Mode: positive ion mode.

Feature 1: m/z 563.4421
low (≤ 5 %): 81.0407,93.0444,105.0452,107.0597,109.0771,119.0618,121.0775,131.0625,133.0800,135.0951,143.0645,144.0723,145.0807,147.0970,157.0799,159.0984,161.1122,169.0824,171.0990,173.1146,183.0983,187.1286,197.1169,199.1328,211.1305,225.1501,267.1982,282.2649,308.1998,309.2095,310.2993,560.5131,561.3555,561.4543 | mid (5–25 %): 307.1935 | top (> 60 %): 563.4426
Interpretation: Small ions: 105.0452 C6H5N2+, 93.0444 C5H5N2+. It comes off at 11.0 min.

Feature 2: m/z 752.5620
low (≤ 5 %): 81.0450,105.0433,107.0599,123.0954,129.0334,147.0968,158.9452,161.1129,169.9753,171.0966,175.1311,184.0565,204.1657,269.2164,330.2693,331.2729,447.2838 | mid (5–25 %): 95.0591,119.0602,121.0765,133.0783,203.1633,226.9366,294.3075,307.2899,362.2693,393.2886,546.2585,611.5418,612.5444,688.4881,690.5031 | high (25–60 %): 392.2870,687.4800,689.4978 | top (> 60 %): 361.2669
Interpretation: Ion formula C43H79NO7P+; adduct and structure open. This scan alone may not settle the call. It comes off at 12.2 min.

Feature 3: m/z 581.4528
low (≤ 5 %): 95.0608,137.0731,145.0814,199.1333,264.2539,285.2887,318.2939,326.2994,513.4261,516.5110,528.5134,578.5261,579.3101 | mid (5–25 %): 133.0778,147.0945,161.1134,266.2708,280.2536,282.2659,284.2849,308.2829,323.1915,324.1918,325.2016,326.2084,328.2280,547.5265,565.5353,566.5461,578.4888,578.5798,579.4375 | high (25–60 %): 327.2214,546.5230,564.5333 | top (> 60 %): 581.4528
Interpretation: Small ions: 95.0608 C5H7N2+. It comes off at 10.8 min.

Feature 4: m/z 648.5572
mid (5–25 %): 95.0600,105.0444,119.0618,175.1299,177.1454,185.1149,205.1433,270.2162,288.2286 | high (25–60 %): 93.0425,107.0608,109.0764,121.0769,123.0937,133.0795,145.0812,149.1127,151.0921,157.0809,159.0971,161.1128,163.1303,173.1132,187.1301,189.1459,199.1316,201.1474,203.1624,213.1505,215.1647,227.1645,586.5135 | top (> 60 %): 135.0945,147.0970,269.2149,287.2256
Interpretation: Small ions: 109.0764 C6H9N2+, 107.0608 C6H7N2+, 105.0444 C6H5N2+, 95.0600 C5H7N2+. It comes off at 10.9 min.

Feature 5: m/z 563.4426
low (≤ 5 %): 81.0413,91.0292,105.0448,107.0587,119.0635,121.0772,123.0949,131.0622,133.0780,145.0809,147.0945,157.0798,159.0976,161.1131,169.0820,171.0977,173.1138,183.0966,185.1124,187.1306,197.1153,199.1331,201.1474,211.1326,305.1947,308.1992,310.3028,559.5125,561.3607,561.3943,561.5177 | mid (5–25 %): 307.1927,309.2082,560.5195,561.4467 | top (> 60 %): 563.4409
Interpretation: Small ions: 105.0448 C6H5N2+, 91.0292 C5H3N2+. It comes off at 11.1 min.

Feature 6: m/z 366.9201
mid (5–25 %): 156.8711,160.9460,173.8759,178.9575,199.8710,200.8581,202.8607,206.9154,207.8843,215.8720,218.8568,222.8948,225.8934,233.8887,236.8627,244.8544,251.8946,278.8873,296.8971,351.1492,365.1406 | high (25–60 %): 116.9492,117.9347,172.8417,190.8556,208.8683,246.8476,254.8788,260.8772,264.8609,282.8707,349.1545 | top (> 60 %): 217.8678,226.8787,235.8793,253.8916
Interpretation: Likely inorganic or metal-containing ion. Confidence 0.80. It comes off at 12.5 min.

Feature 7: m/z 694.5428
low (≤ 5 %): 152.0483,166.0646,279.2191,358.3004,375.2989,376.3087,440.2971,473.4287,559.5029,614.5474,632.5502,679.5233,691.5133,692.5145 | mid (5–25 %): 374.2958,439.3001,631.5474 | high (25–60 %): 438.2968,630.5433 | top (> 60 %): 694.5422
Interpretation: Likely inorganic or metal-containing ion. This scan alone may not settle the call. Confidence 0.72. It comes off at 10.7 min.

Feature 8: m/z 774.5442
low (≤ 5 %): 95.0597,104.0828,138.9556,149.1111,164.9911,176.9742,200.9403,203.1621,308.2932,464.2206,465.2228,635.5377,651.5303,707.5973,708.6028,771.5720,771.6253 | mid (5–25 %): 135.0950,145.9767,184.0552,226.9354,307.2874,414.2679,445.2664,611.5400 [C41H71O3+],612.5401,634.5251,733.5064,772.5737 | high (25–60 %): 120.9428,163.9895,463.2210 [C23H37NaO6P+],633.5222,732.5036 | top (> 60 %): 731.5008 [C41H73NaO7P+ (C2H5N lost)],774.5429 [C43H78NNaO7P+ precursor]
Interpretation: Tentatively the lipid PE O-38:5 (C43H78NO7P, [M+Na]+). Another ion of the same compound would help confirm this. Confidence 0.62. It comes off at 12.2 min.

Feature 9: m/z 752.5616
low (≤ 5 %): 81.0410,91.0273,95.0583,97.0384,105.0447,107.0593,121.0775,129.0315,135.0938,143.0661,145.0799,147.0978,149.1123,157.0827,171.1005,175.1274,201.1472,269.2159,295.3070,308.2946,363.2749,466.3227,612.5414,625.5136,689.5038 | mid (5–25 %): 119.0619,133.0802,203.1639 [C11H23O3+],294.3070,307.2919,349.1929 [C20H30O3P+],393.2897,611.5387 [C41H71O3+] | high (25–60 %): 362.2703,392.2852 | top (> 60 %): 361.2658
Interpretation: Ion formula C43H79NO7P+; adduct and structure open. Class: Glycerophospholipids. This scan alone may not settle the call. Confidence 0.96. It comes off at 12.1 min.

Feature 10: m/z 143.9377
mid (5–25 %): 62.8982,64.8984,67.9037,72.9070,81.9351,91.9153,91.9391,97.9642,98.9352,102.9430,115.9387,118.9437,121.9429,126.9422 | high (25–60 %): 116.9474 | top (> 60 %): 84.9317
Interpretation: Likely inorganic or metal-containing ion. Confidence 0.80. It comes off at 12.3 min.

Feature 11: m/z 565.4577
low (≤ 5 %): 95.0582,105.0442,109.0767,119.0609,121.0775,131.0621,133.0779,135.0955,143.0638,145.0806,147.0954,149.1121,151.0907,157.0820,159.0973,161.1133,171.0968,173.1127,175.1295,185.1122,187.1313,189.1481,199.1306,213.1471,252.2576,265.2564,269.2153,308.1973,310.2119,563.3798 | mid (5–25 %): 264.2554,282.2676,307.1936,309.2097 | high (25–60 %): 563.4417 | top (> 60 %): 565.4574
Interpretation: Small ions: 119.0609 C7H7N2+, 105.0442 C6H5N2+. It comes off at 11.3 min.

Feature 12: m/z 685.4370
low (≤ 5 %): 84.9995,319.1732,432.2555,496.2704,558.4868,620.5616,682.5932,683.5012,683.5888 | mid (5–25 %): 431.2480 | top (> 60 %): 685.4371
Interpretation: [M+Na]+ of C42H63O4P; a weak lead is Tris(2,4-di-tert-butylphenyl)phosphate, CC(C)(C)c1ccc(OP(=O)(Oc2ccc(C(C)(C)C)cc2C(C)(C)C)Oc2ccc(C(C)(C)C)cc2C(C)(C)C)c(C(C)(C)C)c1 or something close to it. Another ion of the same compound would help confirm this. Confidence 0.62. It comes off at 11.1 min.

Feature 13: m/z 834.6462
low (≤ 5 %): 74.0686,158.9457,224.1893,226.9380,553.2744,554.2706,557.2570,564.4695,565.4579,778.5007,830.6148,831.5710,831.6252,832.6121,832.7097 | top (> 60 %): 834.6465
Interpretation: Ion formula probably C47H89NNaO9+. Another ion of the same compound would help confirm this. It comes off at 11.3 min.

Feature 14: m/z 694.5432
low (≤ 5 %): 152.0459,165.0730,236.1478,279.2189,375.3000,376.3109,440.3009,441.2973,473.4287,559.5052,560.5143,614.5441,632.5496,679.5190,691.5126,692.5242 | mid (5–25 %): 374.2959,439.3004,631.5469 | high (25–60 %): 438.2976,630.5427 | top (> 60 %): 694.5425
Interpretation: Likely inorganic or metal-containing ion. This scan alone may not settle the call. Confidence 0.78. It comes off at 10.6 min.

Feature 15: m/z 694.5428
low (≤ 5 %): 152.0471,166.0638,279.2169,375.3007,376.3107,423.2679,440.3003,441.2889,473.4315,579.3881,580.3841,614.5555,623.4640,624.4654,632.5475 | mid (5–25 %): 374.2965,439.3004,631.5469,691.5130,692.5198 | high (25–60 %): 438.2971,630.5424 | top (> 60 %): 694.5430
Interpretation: Likely inorganic or metal-containing ion. This scan alone may not settle the call. Confidence 0.70. It comes off at 10.7 min.

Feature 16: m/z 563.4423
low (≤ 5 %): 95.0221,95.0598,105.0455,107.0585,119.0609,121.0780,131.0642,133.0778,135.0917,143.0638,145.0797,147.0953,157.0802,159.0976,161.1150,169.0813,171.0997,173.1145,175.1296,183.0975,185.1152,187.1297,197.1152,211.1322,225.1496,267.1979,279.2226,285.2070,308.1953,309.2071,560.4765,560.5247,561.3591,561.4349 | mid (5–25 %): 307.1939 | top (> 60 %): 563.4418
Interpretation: Small ions: 135.0917 C8H11N2+, 119.0609 C7H7N2+, 95.0598 C5H7N2+. It comes off at 11.0 min.

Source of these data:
Organism or sample type: Sarcophyton glaucum
MS platform: maXis
Strain: S. glaucum clade F
Method: C18 reverse phase, ESI positive, maXis
Setting: Wonder Channel
Material: soft coral crude extract
Extract: dichloromethane-methanol (1:1)
Latitude and longitude as deposited: 7.18 N, 134.36 E
Study: Sarcophyton coral samples from Palau
MassIVE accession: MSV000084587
